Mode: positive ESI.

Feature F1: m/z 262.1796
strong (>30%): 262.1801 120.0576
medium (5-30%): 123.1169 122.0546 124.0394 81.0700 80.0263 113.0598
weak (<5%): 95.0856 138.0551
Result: Tentative composition C16H24NO2+. A better scan would help confirm this. Confidence 0.79. Observed at 3.3 min.
Assigned peaks: 80.0263 C5H4O+•; 81.0700 C6H9+ (C10H15NO2 lost); 95.0856 C7H11+ (C9H13NO2 lost); 113.0598 C6H9O2+ (C10H15N lost); 120.0576 C8H8O+•; 123.1169 C9H15+ (C7H9NO2 lost); 124.0394 C6H6NO2+ (C10H18 lost); 138.0551 C7H8NO2+ (C9H16 lost); 262.1801 precursor

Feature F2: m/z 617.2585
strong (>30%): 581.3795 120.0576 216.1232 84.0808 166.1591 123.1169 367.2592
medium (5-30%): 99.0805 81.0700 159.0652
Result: Low-mass fragments fit 166.1591 C11H20N+, 159.0652 C7H11O4+, 123.1169 C9H15+, 99.0805 C6H11O+, 84.0808 C5H10N+, 81.0700 C6H9+. Often a marker: 84.0808 (lysine or pipecolate immonium); isomers are possible. Formula: undetermined. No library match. Observed at 3.4 min.

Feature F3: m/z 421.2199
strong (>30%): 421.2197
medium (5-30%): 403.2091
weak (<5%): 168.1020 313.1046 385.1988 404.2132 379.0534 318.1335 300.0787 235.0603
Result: Tentative composition C21H34NaO7+. A better scan would help confirm this. Confidence 0.85. Observed at 3.5 min.
Assigned peaks: 403.2091 C21H32NaO6+ (H2O lost); 421.2197 precursor

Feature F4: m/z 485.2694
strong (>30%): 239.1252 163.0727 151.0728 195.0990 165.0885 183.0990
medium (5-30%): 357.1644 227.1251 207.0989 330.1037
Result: Formula: undetermined. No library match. Observed at 3.4 min.

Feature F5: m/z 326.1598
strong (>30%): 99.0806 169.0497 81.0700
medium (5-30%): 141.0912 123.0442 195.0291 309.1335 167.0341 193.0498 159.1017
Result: Tentatively 11-Hydroxycurvularin, CC1CCCC(O)CC(=O)c2c(O)cc(O)cc2CC(=O)O1 (C16H20O6, [M+NH4]+). Confidence 0.52. Observed at 3.4 min.
Ranked candidates for C16H20O6 [M+NH4]+: 11-Hydroxycurvularin, CC1CCCC(O)CC(=O)c2c(O)cc(O)cc2CC(=O)O1 52%; Sumalactone A, CC(O)CC1CCCC(=O)c2c(O)cc(O)cc2CC(=O)O1 4%; Curvulone C, CC1CCCC(CC(=O)c2c(O)cc(O)cc2CC(=O)O)O1 3%; other 41%
Assigned peaks: 81.0700 C6H9+; 99.0806 C6H11O+; 123.0442 C7H7O2+; 141.0912 C8H13O2+ (C8H11NO4 lost); 159.1017 C8H15O3+ (C8H9NO3 lost); 167.0341 C8H7O4+ (C8H17NO2 lost); 169.0497 C8H9O4+ (C8H15NO2 lost); 193.0498 C10H9O4+ (C6H15NO2 lost); 195.0291 C9H7O5+ (C7H17NO lost); 309.1335 C16H21O6+ (NH3 lost)

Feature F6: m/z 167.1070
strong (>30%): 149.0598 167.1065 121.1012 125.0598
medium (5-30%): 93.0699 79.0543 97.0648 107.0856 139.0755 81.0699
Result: C10H15O2+; most likely C10H14O2 as [M+H]+. No structure assigned. Confidence 0.77. Observed at 3.3 min.
Assigned peaks: 79.0543 C6H7+ (C4H8O2 lost); 81.0699 C6H9+ (C4H6O2 lost); 93.0699 C7H9+ (C3H6O2 lost); 97.0648 C6H9O+ (C4H6O lost); 107.0856 C8H11+ (C2H4O2 lost); 121.1012 C9H13+ (CH2O2 lost); 125.0598 C7H9O2+ (C3H6 lost); 139.0755 C8H11O2+ (C2H4 lost); 167.1065 precursor

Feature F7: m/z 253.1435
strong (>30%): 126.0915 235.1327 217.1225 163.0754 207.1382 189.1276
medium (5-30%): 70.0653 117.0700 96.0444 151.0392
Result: Precursor loses H2O to 235.1327, 2 H2O to 217.1225, CH2O2 to 207.1382, CH2O2 + H2O to 189.1276. Low-mass fragments fit 117.0700 C9H9+, 70.0653 C4H8N+. Often a marker: 70.0653 (proline immonium); isomers are possible. Formula: undetermined. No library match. Observed at 3.4 min.

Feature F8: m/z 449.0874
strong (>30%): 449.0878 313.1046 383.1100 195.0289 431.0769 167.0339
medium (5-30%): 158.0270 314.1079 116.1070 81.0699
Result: C19H22NaO9S+; most likely C19H22O9S as [M+Na]+. No structure assigned. This ion alone may not settle the call. Confidence 0.81. Observed at 3.3 min.
Assigned peaks: 81.0699 C6H9+; 167.0339 C8H7O4+; 195.0289 C9H7O5+; 313.1046 C16H18NaO5+ (C3H4O4S lost); 383.1100 C19H20NaO7+ (H2O2S lost); 431.0769 C19H20NaO8S+ (H2O lost); 449.0878 precursor

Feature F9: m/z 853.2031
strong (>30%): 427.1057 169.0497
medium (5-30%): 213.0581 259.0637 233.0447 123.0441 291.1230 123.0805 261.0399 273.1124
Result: Tentative composition C38H45O18S2+. Confidence 0.60. Observed at 3.4 min.
Assigned peaks: 123.0441 C7H7O2+; 123.0805 C8H11O+; 169.0497 C8H9O4+; 213.0581 C10H13O3S+; 259.0637 C11H15O5S+; 273.1124 C16H17O4+; 427.1057 C19H23O9S+

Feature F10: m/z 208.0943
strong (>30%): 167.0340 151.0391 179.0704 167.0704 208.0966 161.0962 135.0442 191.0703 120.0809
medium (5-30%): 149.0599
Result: Tentative composition C9H15NNaO3+. This ion alone may not settle the call. Observed at 3.3 min.

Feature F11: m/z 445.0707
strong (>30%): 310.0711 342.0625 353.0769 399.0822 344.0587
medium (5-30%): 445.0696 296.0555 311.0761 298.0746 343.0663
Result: Tentative formulas, best first: C20H17N2O8S+ (score 0.43, explains 92%). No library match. Observed at 3.4 min.

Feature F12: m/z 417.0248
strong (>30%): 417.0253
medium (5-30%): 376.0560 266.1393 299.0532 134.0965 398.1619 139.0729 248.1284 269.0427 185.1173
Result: Low-mass fragments fit 134.0965 C9H12N+. Formula: undetermined. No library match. Observed at 3.3 min.

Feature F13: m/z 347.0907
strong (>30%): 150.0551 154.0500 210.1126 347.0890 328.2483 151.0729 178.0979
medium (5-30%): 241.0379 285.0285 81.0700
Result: Low-mass fragments fit 154.0500 C7H8NO3+, 81.0700 C6H9+. Formula: undetermined. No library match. Observed at 3.4 min.

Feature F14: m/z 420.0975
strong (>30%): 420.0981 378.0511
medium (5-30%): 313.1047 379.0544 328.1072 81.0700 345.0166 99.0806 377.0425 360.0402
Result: Precursor loses C3H6 to 378.0511. Low-mass fragments fit 99.0806 C6H11O+, 81.0700 C6H9+. Formula: undetermined. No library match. Observed at 3.4 min.

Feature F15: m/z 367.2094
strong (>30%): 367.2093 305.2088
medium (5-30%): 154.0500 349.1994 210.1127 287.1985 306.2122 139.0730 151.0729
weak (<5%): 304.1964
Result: C18H32NaO6+; most likely C18H32O6 as [M+Na]+. No structure assigned. A better scan would help confirm this. Confidence 0.85. Observed at 3.4 min.
Ranked candidates for C18H32O6 [M+Na]+: delta14-9-PhytoF, CCC(O)C=CC(O)C1CC(O)C(CCCCCCCC(=O)O)O1 7%; delta10-13-PhytoF, CCC1OC(C(O)C=CC(O)CCCCCCCC(=O)O)CC1O 4%; FA 18:2+4O, CCC(O)C1CC(O)C(C=CC(O)CCCCCCCC(=O)O)O1 3%; delta14-10-PhytoF, CCC(O)C=CC1OC(C(O)CCCCCCCC(=O)O)CC1O 3%; other 83%
Assigned peaks: 139.0730 C6H12NaO2+; 151.0729 C7H12NaO2+; 287.1985 C17H28NaO2+ (CH4O4 lost); 305.2088 C17H30NaO3+ (CH2O3 lost); 349.1994 C18H30NaO5+ (H2O lost); 367.2093 precursor

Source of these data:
Organism or sample type: Alternaria
Instrument: Q Exactive
Preparation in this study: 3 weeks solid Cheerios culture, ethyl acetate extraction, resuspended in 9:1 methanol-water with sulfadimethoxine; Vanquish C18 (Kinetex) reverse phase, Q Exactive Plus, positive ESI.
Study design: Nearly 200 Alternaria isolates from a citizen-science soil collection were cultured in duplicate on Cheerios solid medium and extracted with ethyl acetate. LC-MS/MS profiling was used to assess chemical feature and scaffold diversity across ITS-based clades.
Material: fungal culture extract
Extract: ethyl acetate
Method: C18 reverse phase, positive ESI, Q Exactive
Time: 3 weeks
Data set: Chemical and Genetic Fungal Diversity
Tags: LCMS, ALTERNARIA
